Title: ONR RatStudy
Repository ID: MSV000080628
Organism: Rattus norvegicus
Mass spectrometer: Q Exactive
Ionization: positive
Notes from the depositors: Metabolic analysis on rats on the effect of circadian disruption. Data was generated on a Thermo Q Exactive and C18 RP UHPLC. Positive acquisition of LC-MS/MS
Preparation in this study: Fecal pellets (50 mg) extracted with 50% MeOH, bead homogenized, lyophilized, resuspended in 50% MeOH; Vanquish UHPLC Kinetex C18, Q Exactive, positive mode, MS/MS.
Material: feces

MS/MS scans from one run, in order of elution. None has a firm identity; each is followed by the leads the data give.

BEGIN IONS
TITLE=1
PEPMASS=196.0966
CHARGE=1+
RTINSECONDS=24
196.097 84 C10H14NO3+ (precursor)
152.127 2
151.123 16
151.087 2
150.102 2
129.102 3
123.092 11
102.063 3
101.060 61 C5H9O2+
97.048 6
96.044 100 C5H6NO+
86.097 6
84.081 6 C5H10N+
84.045 2
83.049 12 C5H7O+
72.081 4
70.065 3
59.050 4 C3H7O+
55.055 25 C4H7+
END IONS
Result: Likely formula C10H13NO3 ([M+H]+, ion C10H14NO3+). Estimated probability 0.74.
Ranked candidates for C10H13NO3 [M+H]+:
10% 5-(4-oxo-1-pyridinyl)pentanoic acid, O=C(O)CCCCn1ccc(=O)cc1
90% something else

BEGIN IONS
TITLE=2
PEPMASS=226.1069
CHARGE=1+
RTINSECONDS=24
226.107 91 C11H16NO4+ (precursor)
216.991 4
209.092 7
208.096 8 C11H14NO3+
204.018 4
191.082 5
181.134 12
181.098 8
179.118 17
169.134 3
167.082 2
163.087 4
156.077 3
153.102 4
136.076 2
135.092 7
127.058 7
126.055 100 C6H8NO2+
125.071 3
123.092 15
120.081 11 C8H10N+
116.071 8 C5H10NO2+
110.071 5
109.076 5
109.048 3
108.044 46 C6H6NO+
102.063 3
101.060 58 C5H9O2+
100.076 3
84.081 9 C5H10N+
84.045 5 C4H6NO+
83.049 12 C5H7O+
72.081 3
70.065 9 C4H8N+
59.050 5 C3H7O+
55.055 26 C4H7+
END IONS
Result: Likely formula C11H15NO4 ([M+H]+, ion C11H16NO4+). Estimated probability 0.79.
Ranked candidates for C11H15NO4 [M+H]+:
24% 5-(3-hydroxy-2-methyl-4-oxo-1-pyridinyl)pentanoic acid, Cc1c(O)c(=O)ccn1CCCCC(=O)O
76% something else

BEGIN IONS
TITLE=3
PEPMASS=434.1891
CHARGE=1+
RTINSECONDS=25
434.189 100 C17H32N5O4S2+ (precursor)
417.165 2 C17H29N4O4S2+
416.178 6 C17H30N5O3S2+
392.179 4 C15H30N5O3S2+
375.150 2 C15H27N4O3S2+
374.168 3 C15H28N5O2S2+
323.157 11 C12H27N4O2S2+
306.130 5 C12H24N3O2S2+
304.114 2 C12H22N3O2S2+
289.168 2 C12H25N4O2S+
272.142 4 C12H22N3O2S+
266.099 3 C9H20N3O2S2+
257.197 5 C12H25N4O2+
252.084 2
240.171 4 C12H22N3O2+
235.057 4
215.085 2
202.072 2
201.069 24
198.160 2 C10H20N3O+
183.113 4 C9H15N2O2+
170.101 3
169.097 38 C8H13N2O2+
159.059 3 C6H11N2OS+
151.087 3 C8H11N2O+
137.046 3
129.139 3 C7H17N2+
127.087 14 C6H11N2O+
112.112 4 C7H14N+
112.039 4 C5H6NO2+
110.097 2 C7H12N+
84.081 3 C5H10N+
75.092 2 C3H11N2+
72.081 18 C4H10N+
70.065 8 C4H8N+
58.066 2 C3H8N+
END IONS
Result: Likely formula C17H31N5O4S2 ([M+H]+, ion C17H32N5O4S2+). Estimated probability 0.87.

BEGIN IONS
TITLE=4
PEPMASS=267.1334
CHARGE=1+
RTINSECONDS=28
267.134 86 C13H19N2O4+ (precursor)
249.086 2
224.148 10
223.144 59 C12H19N2O2+
208.060 4
181.098 3
168.086 3
167.082 31 C8H11N2O2+
163.087 3
156.102 3
152.057 100
150.077 5
150.055 5 C8H8NO2+
149.072 5 C8H9N2O+
146.060 5 C9H8NO+
144.066 3
139.086 4 C7H11N2O+
135.091 2
130.086 2
129.102 2
123.092 29 C7H11N2+
121.084 3
121.076 8 C7H9N2+
120.081 45 C8H10N+
117.055 4
107.060 2
102.063 2
101.060 46 C5H9O2+
87.044 6 C4H7O2+
86.097 5 C5H12N+
84.081 5 C5H10N+
83.049 9 C5H7O+
72.081 5 C4H10N+
70.065 4
59.050 4
55.055 22 C4H7+
END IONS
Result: Tentative composition C13H19N2O4+. This ion alone may not settle the call. Estimated probability 0.87.

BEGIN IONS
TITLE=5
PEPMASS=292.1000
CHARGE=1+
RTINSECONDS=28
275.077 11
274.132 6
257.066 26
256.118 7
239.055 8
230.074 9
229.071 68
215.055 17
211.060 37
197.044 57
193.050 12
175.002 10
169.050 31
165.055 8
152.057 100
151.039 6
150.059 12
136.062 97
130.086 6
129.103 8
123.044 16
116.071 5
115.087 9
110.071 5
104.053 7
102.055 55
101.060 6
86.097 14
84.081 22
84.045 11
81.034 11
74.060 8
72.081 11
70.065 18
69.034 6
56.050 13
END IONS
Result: Low-mass fragments fit 130.086 C6H12NO2+, 116.071 C5H10NO2+, 115.087 C5H11N2O+, 102.055 C4H8NO2+, 101.060 C5H9O2+, 86.097 C5H12N+, 84.081 C5H10N+, 84.045 C4H6NO+, 81.034 C5H5O+, 74.060 C3H8NO+, 72.081 C4H10N+, 70.065 C4H8N+, 69.034 C4H5O+, 56.050 C3H6N+. Possible markers: 84.081 (lysine or pipecolate immonium), 70.065 (proline immonium).

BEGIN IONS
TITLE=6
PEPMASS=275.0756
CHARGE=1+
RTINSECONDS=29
229.070 8 C9H10N4NaO2+
211.060 9 C9H8N4NaO+
201.124 10
197.044 22
193.050 6
187.107 9
186.076 14 C8H12NO4+
173.129 46
171.113 8
169.050 19 C8H9O4+
168.066 20 C8H10NO3+
159.028 30 C5H4N4NaO+
158.117 6
157.007 8
144.066 22 C6H10NO3+
143.118 22
140.071 20 C7H10NO2+
138.055 100 C7H8NO2+
136.076 18 C8H10NO+
130.086 10
129.102 14
126.055 21 C6H8NO2+
123.044 12 C7H7O2+
118.086 22
116.071 5 C5H10NO2+
112.076 22 C6H10NO+
101.060 18 C5H9O2+
100.076 11 C5H10NO+
98.060 7 C5H8NO+
96.045 6 C5H6NO+
86.097 28
84.081 20 C5H10N+
84.045 11 C4H6NO+
72.081 15 C4H10N+
70.065 17 C4H8N+
60.045 7 C2H6NO+
END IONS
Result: Likely formula C10H12N4O4 ([M+Na]+, ion C10H12N4NaO4+). A better scan would help confirm this. Estimated probability 0.83.
Ranked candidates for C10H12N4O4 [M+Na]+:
23% Deoxyinosine, O=c1[nH]cnc2c1ncn2C1CC(O)C(CO)O1
77% something else

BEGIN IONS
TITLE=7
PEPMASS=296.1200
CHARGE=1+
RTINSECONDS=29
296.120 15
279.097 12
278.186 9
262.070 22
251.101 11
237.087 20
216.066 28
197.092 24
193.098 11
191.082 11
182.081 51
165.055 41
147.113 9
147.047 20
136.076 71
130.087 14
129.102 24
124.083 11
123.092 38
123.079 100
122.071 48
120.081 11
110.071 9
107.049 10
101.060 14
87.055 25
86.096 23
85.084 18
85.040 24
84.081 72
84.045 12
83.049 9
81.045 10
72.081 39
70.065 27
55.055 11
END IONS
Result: Candidate ion formulas, none certain: C8H18N5O7+ 0.16; C11H19N3NaO5+ 0.08. Low-mass fragments fit 147.113 C6H15N2O2+, 123.092 C7H11N2+, 110.071 C5H8N3+, 87.055 C3H7N2O+, 86.096 C5H12N+, 85.040 C3H5N2O+, 84.081 C5H10N+, 84.045 C4H6NO+, 81.045 C4H5N2+, 72.081 C4H10N+, 70.065 C4H8N+, 55.055 C4H7+. Possible markers: 86.096 (leucine or isoleucine immonium), 84.081 (lysine or pipecolate immonium), 70.065 (proline immonium).

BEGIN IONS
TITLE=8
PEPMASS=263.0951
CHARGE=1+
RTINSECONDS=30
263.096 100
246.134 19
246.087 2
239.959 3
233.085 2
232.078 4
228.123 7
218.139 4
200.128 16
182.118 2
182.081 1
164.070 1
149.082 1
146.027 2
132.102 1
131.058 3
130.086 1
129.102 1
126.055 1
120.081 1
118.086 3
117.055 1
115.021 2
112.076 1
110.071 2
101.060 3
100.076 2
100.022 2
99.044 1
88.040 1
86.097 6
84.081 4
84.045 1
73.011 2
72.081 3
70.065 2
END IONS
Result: Tentative composition C12H15N4OS+. A better scan would help confirm this.
